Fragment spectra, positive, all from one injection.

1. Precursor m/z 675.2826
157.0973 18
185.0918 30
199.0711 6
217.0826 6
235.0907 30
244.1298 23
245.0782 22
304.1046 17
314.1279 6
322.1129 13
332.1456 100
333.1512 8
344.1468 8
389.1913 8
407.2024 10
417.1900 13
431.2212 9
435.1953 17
C27H43N6O14+; most likely C27H42N6O14 as [M+H]+. No structure assigned. Class: Polypeptides. A better scan would help confirm this. Confidence 0.89. tR 2.4 min.
Peak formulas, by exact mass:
- 244.1298: C10H18N3O4+
- 235.0907: C8H15N2O6+
- 185.0918: C8H13N2O3+
- 157.0973: C7H13N2O2+

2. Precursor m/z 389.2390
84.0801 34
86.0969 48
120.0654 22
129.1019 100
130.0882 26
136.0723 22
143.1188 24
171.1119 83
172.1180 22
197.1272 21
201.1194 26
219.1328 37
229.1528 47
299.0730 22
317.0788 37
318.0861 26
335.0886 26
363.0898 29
C17H33N4O6+; most likely C17H32N4O6 as [M+H]+. No structure assigned. A better scan would help confirm this. Confidence 0.80. tR 2.5 min.
Peak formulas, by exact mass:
- 229.1528: C11H21N2O3+
- 219.1328: C9H19N2O4+
- 197.1272: C10H17N2O2+
- 171.1119: C8H15N2O2+
- 143.1188: C7H15N2O+
- 136.0723: C3H10N3O3+
- 130.0882: C6H12NO2+
- 129.1019: C6H13N2O+
- 120.0654: C4H10NO3+
- 86.0969: C5H12N+
- 84.0801: C5H10N+

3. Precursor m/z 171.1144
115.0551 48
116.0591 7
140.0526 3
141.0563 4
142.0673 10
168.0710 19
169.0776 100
Best ion formula, uncertain: C8H15N2O2+. Some main peaks are unassigned, so the spectrum may be mixed. tR 3.0 min.

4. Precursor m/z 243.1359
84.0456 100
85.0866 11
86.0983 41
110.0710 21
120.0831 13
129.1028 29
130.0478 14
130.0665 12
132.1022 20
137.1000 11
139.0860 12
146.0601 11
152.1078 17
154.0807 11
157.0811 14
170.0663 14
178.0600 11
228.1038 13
Ion formula C11H19N2O4+; adduct and structure open. Class: Carboxylic acids and derivatives. A better scan would help confirm this. Confidence 0.91. tR 3.0 min.
Ranked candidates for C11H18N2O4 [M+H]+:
- Pyroglutamylleucine, CC(C)CC(NC(=O)C1CCC(=O)N1)C(=O)O 15%
- PyroglutamylIsoleucine, CCC(C)C(NC(=O)C1CCC(=O)N1)C(=O)O 3%
- other 82%
Peak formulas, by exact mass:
- 152.1078: C9H14NO+
- 146.0601: C9H8NO+
- 139.0860: C7H11N2O+
- 132.1022: C6H14NO2+
- 130.0665: C9H8N+
- 129.1028: C6H13N2O+
- 86.0983: C5H12N+
- 84.0456: C4H6NO+

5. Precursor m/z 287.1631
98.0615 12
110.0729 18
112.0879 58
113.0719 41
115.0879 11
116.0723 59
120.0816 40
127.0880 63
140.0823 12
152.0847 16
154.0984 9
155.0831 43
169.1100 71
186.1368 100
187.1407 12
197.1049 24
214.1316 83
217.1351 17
By mass alone: 116.0723 C5H10NO2+, 115.0879 C5H11N2O+, 113.0719 C5H9N2O+. No formula scored well. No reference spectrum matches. tR 3.1 min.

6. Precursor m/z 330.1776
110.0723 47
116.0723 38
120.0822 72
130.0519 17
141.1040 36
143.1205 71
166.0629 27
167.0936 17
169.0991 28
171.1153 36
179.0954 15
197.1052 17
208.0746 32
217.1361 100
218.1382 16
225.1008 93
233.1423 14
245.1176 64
By mass alone: 141.1040 C7H13N2O+, 116.0723 C5H10NO2+. No formula scored well. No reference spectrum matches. tR 3.4 min.

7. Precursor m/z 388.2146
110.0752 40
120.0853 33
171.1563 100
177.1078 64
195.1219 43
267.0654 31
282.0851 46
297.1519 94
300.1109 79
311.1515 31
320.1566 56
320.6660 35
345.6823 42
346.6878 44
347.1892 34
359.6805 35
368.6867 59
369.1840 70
Losses from the precursor: C3H9NO2 to 297.1519. No formula scored well. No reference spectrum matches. tR 4.1 min.

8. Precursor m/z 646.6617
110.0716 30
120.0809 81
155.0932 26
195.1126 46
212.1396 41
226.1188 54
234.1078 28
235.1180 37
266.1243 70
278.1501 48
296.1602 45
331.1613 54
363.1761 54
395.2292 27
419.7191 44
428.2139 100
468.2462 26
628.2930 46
No formula scored well. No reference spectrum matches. tR 4.7 min.

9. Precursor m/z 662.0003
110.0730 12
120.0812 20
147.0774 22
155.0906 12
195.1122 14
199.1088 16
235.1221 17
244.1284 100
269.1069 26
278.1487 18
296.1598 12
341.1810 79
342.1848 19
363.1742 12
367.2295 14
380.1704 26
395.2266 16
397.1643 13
No formula scored well. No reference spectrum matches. tR 4.8 min.

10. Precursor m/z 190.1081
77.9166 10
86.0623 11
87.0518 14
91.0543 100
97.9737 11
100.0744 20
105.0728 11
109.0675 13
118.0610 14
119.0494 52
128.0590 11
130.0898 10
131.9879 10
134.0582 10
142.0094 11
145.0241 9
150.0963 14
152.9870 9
Best ion formula, uncertain: C8H16NO4+. Confidence 0.52. tR 4.8 min.
Peak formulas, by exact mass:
- 119.0494: C8H7O+
- 100.0744: C5H10NO+
- 91.0543: C7H7+

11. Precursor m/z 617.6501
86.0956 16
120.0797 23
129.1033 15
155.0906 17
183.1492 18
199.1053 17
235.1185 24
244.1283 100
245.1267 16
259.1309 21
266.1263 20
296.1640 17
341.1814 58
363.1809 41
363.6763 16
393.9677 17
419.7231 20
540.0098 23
By mass alone: 86.0956 C5H12N+. No formula scored well. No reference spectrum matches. tR 5.4 min.

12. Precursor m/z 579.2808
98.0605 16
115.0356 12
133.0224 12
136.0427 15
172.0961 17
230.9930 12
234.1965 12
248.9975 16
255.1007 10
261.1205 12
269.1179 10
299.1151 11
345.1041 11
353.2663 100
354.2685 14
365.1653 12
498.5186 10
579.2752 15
Tentatively the lipid SQMG 16:0 (C25H48O11S, [M+Na]+). A better scan would help confirm this. Confidence 0.70. tR 6.8 min.
Peak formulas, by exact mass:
- 579.2752: C25H48NaO11S+ (precursor)
- 365.1653: C16H29O7S+
- 115.0356: C3H8NaO3+

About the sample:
Source given for the study: environmental samples
MS platform: maXis
Preparation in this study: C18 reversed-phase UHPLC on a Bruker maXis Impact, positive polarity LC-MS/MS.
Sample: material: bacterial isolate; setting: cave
Data set: Cave Bacteria Metabolic Profiling
Repository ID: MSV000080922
